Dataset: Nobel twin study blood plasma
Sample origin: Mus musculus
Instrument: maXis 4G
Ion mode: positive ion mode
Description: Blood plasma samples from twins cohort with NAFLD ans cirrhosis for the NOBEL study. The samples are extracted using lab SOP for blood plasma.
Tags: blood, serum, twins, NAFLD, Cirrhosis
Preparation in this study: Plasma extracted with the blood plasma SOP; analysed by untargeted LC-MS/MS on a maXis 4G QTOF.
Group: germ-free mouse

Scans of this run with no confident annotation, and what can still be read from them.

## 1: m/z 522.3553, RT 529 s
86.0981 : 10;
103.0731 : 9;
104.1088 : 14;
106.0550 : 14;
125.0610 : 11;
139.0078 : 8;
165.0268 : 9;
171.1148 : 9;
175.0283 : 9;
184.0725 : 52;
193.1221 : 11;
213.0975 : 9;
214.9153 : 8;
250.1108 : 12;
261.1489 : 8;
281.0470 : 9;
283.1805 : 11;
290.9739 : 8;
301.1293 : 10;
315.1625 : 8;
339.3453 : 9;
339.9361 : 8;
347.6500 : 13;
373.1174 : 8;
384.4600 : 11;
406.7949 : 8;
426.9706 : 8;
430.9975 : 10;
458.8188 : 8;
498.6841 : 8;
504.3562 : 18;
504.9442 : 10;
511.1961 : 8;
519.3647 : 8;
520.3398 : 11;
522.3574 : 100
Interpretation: Tentative composition C26H53NO7P+.

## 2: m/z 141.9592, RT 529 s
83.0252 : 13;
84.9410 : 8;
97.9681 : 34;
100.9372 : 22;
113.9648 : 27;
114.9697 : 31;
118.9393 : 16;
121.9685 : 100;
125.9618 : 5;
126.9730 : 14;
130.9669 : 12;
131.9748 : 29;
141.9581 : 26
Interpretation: Likely inorganic or metal-containing ion. Confidence 0.65.

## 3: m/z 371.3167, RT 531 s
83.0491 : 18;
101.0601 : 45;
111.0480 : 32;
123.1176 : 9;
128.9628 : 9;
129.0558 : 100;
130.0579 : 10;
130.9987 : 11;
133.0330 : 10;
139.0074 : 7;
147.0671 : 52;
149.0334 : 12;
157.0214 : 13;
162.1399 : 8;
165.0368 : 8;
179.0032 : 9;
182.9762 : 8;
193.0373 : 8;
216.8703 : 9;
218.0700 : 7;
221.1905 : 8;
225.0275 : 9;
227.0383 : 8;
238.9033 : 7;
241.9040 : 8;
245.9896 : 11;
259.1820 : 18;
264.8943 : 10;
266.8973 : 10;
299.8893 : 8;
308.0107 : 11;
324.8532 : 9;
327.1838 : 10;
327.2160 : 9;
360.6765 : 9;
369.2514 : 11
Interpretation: Tentative composition C22H43O4+. Much of the strong signal is not assigned to this ion.

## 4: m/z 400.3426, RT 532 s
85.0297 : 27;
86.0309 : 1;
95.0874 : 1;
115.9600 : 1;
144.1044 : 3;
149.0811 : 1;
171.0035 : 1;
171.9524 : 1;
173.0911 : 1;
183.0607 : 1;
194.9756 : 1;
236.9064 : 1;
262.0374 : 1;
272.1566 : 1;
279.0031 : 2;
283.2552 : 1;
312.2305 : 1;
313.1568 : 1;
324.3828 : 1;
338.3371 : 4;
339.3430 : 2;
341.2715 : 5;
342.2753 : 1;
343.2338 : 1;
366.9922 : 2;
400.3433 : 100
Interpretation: Ion formula C23H46NO4+; adduct and structure open.

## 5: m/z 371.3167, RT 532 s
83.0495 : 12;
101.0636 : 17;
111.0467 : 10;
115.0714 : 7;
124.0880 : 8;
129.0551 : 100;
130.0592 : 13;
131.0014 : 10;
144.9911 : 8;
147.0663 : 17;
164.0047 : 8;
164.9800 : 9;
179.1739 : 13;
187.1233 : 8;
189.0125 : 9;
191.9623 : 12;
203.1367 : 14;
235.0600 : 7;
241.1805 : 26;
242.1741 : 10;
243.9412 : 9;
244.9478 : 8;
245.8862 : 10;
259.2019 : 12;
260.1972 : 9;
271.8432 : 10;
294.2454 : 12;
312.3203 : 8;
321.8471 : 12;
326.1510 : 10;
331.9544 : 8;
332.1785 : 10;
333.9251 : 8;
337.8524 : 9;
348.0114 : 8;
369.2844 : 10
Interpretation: Tentative composition C22H43O4+. Much of the strong signal is not assigned to this ion.

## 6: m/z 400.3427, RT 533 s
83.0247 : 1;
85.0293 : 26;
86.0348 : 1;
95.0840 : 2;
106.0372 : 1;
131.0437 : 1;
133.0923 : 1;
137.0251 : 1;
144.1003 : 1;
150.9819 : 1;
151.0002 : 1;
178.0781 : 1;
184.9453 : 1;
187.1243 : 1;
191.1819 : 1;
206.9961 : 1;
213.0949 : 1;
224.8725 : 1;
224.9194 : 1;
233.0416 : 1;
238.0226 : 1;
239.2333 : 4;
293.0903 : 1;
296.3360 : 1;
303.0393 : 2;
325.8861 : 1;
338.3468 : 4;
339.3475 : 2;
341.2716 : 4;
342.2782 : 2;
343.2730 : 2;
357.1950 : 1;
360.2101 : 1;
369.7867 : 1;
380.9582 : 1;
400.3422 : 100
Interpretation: Likely formula C23H46NO4 ([M]+, ion C23H46NO4+). Confidence 0.73.
Annotated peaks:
- 400.3422 C23H46NO4+ precursor
- 85.0293 C4H5O2+

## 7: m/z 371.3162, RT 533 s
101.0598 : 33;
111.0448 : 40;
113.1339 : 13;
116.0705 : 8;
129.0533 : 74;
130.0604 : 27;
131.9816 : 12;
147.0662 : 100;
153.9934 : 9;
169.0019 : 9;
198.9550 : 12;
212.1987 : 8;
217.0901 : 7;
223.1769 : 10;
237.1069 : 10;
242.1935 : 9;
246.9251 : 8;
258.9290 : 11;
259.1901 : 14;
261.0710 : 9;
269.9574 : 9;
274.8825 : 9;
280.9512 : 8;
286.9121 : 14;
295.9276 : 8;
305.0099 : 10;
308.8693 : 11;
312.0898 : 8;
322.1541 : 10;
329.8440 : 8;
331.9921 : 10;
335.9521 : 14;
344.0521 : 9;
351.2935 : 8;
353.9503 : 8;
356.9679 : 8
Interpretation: Ion formula C22H43O4+; adduct and structure open.

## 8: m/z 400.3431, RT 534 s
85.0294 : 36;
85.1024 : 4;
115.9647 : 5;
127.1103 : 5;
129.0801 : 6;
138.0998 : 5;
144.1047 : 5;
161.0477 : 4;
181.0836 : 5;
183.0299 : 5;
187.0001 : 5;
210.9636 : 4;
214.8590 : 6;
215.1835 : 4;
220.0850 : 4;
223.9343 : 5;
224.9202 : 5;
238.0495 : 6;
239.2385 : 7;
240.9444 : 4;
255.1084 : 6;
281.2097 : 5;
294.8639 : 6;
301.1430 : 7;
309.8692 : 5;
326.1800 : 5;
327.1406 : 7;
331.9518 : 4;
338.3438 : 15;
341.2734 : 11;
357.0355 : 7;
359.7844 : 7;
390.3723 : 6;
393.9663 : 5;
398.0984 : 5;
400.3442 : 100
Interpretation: Tentative composition C23H46NO4+.

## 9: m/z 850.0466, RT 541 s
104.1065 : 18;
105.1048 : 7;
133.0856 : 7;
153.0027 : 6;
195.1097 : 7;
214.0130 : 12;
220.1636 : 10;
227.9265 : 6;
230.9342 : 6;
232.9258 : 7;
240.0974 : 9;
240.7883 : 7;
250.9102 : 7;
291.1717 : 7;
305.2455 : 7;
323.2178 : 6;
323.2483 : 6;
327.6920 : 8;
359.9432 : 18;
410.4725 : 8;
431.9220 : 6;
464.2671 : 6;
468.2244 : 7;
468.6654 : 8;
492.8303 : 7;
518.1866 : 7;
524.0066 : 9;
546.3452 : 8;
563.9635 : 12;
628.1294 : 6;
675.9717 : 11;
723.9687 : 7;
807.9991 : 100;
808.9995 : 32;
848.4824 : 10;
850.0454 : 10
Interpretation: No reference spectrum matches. No confident formula. Neutral losses: C3H6 to 807.9991.

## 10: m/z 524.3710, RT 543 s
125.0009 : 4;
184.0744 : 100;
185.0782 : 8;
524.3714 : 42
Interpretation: Ion formula C26H55NO7P+; adduct and structure open. A better scan would help confirm this.

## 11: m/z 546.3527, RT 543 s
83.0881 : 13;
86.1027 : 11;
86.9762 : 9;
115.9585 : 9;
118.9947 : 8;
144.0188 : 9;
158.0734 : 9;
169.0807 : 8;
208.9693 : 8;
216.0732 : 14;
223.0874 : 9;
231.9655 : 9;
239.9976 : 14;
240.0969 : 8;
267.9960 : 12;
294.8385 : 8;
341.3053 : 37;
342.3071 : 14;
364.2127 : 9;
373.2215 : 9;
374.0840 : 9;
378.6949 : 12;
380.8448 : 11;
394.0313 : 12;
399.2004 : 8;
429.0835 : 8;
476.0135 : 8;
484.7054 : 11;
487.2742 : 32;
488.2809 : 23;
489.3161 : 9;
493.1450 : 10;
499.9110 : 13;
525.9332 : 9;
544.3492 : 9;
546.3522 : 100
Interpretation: A weak lead: LPC 18:0 or its isomer PC O-18:0, C26H54NO7P, [M+Na]+.

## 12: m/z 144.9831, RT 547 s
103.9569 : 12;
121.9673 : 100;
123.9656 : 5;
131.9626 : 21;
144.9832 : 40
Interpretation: Tentative composition C5H2N2NaS+. The call may need more than this one scan. Much of the strong signal is not assigned to this ion.

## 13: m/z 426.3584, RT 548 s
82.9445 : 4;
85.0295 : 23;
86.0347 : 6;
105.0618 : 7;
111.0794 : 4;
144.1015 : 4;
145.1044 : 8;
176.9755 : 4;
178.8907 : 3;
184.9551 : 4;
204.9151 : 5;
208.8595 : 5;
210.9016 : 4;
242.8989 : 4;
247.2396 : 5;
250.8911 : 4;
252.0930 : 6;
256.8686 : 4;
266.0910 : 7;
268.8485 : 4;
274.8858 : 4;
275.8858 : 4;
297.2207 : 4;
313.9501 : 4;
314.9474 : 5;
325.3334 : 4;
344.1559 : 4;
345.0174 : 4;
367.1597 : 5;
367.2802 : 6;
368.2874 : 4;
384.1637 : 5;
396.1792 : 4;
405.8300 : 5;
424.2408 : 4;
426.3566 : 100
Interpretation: Ion formula C25H48NO4+; adduct and structure open. A better scan would help confirm this.

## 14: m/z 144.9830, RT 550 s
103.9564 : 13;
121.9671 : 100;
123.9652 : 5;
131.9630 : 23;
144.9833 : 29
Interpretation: Tentative composition C5H2N2NaS+. The call may need more than this one scan. Much of the strong signal is not assigned to this ion.

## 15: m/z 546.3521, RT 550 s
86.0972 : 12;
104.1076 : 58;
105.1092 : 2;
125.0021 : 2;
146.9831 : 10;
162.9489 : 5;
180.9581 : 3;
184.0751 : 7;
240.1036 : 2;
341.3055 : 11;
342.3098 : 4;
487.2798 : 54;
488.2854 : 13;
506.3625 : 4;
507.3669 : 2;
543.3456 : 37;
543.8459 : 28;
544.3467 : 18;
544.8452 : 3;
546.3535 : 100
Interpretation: A weak lead: LPC 18:0, C26H54NO7P, [M+Na]+. Confidence 0.53.
Annotated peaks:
- 546.3535 C26H54NNaO7P+ precursor
- 506.3625 C26H53NO6P+ (loss of HNaO)
- 487.2798 C23H45NaO7P+ (loss of C3H9N)
- 341.3055 C21H41O3+
- 184.0751 C12H10NO+
- 104.1076 C5H14NO+
- 86.0972 C5H12N+

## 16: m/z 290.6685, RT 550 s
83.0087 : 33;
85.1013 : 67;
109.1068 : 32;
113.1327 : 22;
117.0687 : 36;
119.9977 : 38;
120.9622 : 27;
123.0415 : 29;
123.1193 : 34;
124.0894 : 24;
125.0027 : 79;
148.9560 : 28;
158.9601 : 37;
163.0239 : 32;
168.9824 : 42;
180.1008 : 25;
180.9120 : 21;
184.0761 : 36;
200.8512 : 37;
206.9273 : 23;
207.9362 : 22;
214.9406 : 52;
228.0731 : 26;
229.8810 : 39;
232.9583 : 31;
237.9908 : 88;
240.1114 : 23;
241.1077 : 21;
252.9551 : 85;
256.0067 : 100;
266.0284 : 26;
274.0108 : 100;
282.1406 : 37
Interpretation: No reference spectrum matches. No confident formula.
